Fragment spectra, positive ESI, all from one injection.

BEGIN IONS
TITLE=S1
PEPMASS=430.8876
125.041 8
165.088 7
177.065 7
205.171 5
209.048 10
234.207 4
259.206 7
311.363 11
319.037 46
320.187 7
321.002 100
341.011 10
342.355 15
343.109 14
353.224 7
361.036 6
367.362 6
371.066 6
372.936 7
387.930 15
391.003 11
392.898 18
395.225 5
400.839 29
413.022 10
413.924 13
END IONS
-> Likely inorganic or metal-containing ion. A better scan would help confirm this. Eluted at 0.3 min.

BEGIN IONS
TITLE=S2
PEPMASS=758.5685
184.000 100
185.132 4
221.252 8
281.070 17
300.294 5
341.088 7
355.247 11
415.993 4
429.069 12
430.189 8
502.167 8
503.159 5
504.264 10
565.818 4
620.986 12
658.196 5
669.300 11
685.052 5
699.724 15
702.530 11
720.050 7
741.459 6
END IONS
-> Tentatively the lipid PC 34:2 (C42H80NO8P, [M+H]+). Eluted at 0.4 min.
Fragment ions: 184.000 C3H7NO6P+; 185.132 C14H17+; 355.247 C20H35O5+

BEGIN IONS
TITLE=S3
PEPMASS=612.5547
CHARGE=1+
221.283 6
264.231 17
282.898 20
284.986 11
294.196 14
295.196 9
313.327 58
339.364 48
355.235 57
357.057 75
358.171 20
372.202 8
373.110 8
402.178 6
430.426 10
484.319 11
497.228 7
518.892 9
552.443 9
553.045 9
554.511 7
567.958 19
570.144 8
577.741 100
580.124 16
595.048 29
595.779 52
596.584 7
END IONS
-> Ion formula probably C37H74NO5+. Much of the strong signal is not assigned to this ion. Eluted at 0.6 min.

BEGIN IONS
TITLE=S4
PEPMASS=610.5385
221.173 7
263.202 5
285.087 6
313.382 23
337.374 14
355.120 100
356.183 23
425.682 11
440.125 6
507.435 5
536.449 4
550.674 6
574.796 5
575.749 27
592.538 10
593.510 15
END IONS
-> Ion formula probably C37H72NO5+. Much of the strong signal is not assigned to this ion. Eluted at 0.6 min.

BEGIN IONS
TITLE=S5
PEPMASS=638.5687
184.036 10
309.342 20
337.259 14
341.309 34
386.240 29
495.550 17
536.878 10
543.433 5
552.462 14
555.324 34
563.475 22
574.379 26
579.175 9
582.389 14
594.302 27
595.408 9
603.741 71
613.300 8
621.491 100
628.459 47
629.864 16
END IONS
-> Ion formula probably C39H76NO5+. Much of the strong signal is not assigned to this ion. Eluted at 0.9 min.

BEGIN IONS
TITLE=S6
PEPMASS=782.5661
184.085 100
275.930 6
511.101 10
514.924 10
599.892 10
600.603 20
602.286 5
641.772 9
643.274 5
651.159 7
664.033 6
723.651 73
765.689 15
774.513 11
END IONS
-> Ion formula probably C44H81NO8P+. Eluted at 0.9 min.

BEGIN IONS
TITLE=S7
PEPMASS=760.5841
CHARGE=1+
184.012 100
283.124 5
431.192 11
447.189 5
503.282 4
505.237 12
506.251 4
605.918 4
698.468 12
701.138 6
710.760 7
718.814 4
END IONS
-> Ion formula probably C42H83NO8P+. Likely class: Glycerophospholipids. Eluted at 1.2 min.

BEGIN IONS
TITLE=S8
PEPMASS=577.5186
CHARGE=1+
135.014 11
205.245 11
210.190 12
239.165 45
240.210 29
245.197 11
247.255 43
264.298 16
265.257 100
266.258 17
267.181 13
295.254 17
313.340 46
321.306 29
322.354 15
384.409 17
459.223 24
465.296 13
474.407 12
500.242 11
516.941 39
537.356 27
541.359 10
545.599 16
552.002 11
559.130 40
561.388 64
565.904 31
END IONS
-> Ion formula probably C37H69O4+. Much of the strong signal is not assigned to this ion. Eluted at 2.4 min.

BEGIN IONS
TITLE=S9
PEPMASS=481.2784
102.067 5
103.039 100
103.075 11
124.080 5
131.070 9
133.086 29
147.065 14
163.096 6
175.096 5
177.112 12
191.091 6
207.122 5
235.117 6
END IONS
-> Ranked ion formulas (unconfirmed): C26H41O8+, score 0.53. The first would be C26H40O8 as [M+H]+. Under C26H41O8+: peaks explained: 235.117 C10H19O6+, 207.122 C9H19O5+, 191.091 C8H15O5+, 177.112 C8H17O4+, 175.096 C8H15O4+, 163.096 C7H15O4+, 147.065 C6H11O4+, 133.086 C6H13O3+, 131.070 C6H11O3+, 103.075 C5H11O2+, 103.039 C4H7O3+. Eluted at 2.5 min.

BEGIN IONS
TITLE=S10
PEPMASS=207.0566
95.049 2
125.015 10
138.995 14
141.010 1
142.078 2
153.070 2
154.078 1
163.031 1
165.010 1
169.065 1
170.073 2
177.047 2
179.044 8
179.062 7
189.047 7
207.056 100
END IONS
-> Ion formula probably C12H12ClO+. Eluted at 4.3 min.
Fragment ions: 95.049 C6H7O+; 125.015 C7H6Cl+ (C5H6O lost); 138.995 C7H4ClO+ (C5H8 lost); 141.010 C7H6ClO+ (C5H6 lost); 142.078 C11H10+•; 153.070 C12H9+ (H3ClO lost); 163.031 C10H8Cl+ (C2H4O lost); 165.010 C9H6ClO+ (C3H6 lost); 177.047 C11H10Cl+ (CH2O lost); 179.062 C11H12Cl+ (CO lost); 189.047 C12H10Cl+ (H2O lost); 207.056 C12H12ClO+ precursor

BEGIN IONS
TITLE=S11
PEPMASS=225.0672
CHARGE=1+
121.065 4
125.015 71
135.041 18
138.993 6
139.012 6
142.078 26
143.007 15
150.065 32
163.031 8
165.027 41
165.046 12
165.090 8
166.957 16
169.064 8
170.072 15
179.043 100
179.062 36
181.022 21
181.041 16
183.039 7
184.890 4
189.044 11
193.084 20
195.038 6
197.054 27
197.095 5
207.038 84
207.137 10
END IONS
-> Ion formula probably C12H14ClO2+. This ion alone may not settle the call. Eluted at 4.5 min.

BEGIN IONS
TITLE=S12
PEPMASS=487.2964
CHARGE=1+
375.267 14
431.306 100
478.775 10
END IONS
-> Ion C29H44O4P+, likely [M+H]+ of C29H43O4P; structure open. Likely class: Organic phosphoric acids and derivatives. A better scan would help confirm this. Eluted at 5.0 min.
Chance of each structure for C29H43O4P [M+H]+: CC(C)(C)c1cc2c(c(C(C)(C)C)c1)OP(=O)(O)Oc1c(cc(C(C)(C)C)cc1C(C)(C)C)C2 0.43; CC(C)(C)c1ccc2c(C(C)(C)C)c1Cc1c(C(C)(C)C)ccc(c1C(C)(C)C)OP(=O)(O)O2 0.03; COP1(=O)Oc2c(cc(C(C)(C)C)cc2C(C)(C)C)-c2cc(C(C)(C)C)cc(C(C)(C)C)c2O1 0.03; CC(C)(C)c1cc2c(c(C(C)(C)C)c1)Cc1c(cc(C(C)(C)C)cc1C(C)(C)C)OP(=O)(O)O2 0.03; something else 0.48

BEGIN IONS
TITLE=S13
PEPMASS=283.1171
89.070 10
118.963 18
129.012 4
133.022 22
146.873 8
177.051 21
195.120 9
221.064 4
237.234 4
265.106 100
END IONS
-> Ion formula probably C14H19O6+. Eluted at 5.0 min.
Fragment ions: 265.106 C14H17O5+ (H2O lost)

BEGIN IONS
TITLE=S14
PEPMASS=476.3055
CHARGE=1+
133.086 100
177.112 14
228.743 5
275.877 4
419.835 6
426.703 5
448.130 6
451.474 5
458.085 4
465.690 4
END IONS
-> Likely decaethylene glycol, OCCOCCOCCOCCOCCOCCOCCOCCOCCOCCO (C20H42O11, [M+NH4]+). Likely class: Organooxygen compounds. Eluted at 5.1 min.
Chance of each structure for C20H42O11 [M+NH4]+: decaethylene glycol, OCCOCCOCCOCCOCCOCCOCCOCCOCCOCCO 0.80; something else 0.20
Fragment ions: 133.086 C6H13O3+ (*CCOCCOCCO); 177.112 C8H17O4+ (*CCOCCOCCOCCO)

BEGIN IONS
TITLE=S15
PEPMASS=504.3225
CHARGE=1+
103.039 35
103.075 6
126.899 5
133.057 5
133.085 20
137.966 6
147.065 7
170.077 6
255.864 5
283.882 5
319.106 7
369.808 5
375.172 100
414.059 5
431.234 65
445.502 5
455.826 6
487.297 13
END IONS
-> Ion formula probably C29H47NO4P+. Eluted at 5.1 min.
Chance of each structure for C29H43O4P [M+NH4]+: CC(C)(C)c1cc2c(c(C(C)(C)C)c1)OP(=O)(O)Oc1c(cc(C(C)(C)C)cc1C(C)(C)C)C2 0.28; something else 0.72
Fragment ions: 375.172 C21H28O4P+; 431.234 C25H36O4P+ (C4H11N lost); 487.297 C29H44O4P+ (NH3 lost)

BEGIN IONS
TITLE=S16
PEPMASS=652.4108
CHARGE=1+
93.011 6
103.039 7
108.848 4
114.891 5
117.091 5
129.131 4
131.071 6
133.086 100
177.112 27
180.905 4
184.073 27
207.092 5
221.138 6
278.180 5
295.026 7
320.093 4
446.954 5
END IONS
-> Likely HO-PEG14-OH, OCCOCCOCCOCCOCCOCCOCCOCCOCCOCCOCCOCCOCCOCCO or a close isomer (C28H58O15, [M+NH4]+). Likely class: Organooxygen compounds. Eluted at 5.2 min.
Chance of each structure for C28H58O15 [M+NH4]+: HO-PEG14-OH, OCCOCCOCCOCCOCCOCCOCCOCCOCCOCCOCCOCCOCCOCCO 0.39; something else 0.61
Fragment ions: 103.039 C4H7O3+; 117.091 C6H13O2+; 131.071 C6H11O3+; 133.086 C6H13O3+; 177.112 C8H17O4+; 184.073 C9H12O4+•; 221.138 C10H21O5+

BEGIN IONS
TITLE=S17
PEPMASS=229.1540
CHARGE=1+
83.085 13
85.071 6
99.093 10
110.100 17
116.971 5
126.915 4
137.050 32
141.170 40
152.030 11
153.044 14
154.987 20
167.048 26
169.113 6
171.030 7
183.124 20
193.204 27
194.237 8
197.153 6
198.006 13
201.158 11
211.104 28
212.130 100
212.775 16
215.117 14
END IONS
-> Ion formula probably C11H21N2O3+. Much of the strong signal is not assigned to this ion. Eluted at 5.2 min.

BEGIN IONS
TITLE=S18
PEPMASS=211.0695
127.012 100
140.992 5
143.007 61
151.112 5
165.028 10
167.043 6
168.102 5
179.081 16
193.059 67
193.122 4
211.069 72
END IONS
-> Neutral losses: H2O to 193.059, C2H6O to 165.028, C5H8 to 143.007. Eluted at 5.2 min.

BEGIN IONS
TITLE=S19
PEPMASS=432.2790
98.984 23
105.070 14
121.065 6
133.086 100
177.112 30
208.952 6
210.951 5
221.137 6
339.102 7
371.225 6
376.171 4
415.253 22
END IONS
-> Likely Nonaethylene glycol, OCCOCCOCCOCCOCCOCCOCCOCCOCCO or a close isomer (C18H38O10, [M+NH4]+). Likely class: Organooxygen compounds. Eluted at 5.3 min.
Chance of each structure for C18H38O10 [M+NH4]+: Nonaethylene glycol, OCCOCCOCCOCCOCCOCCOCCOCCOCCO 0.38; something else 0.62
Fragment ions: 105.070 C8H9+; 121.065 C8H9O+; 133.086 C6H13O3+; 177.112 C8H17O4+; 221.137 C10H21O5+; 371.225 C16H35O9+ (C2H7NO lost); 415.253 C18H39O10+ (NH3 lost)

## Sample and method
Organism or sample type: Papio anubis
Acquired on: LTQ Orbitrap Velos (Thermo Scientific)
Study design: Study of how moderate maternal nutrient restriction causing intrauterine growth restriction affects fetal baboon cardiac tissue. Lipidomics of fetal heart tissue was done, with fetuses from control-fed or 70% diet-restricted mothers.
Material: fetal cardiac tissue
Dataset: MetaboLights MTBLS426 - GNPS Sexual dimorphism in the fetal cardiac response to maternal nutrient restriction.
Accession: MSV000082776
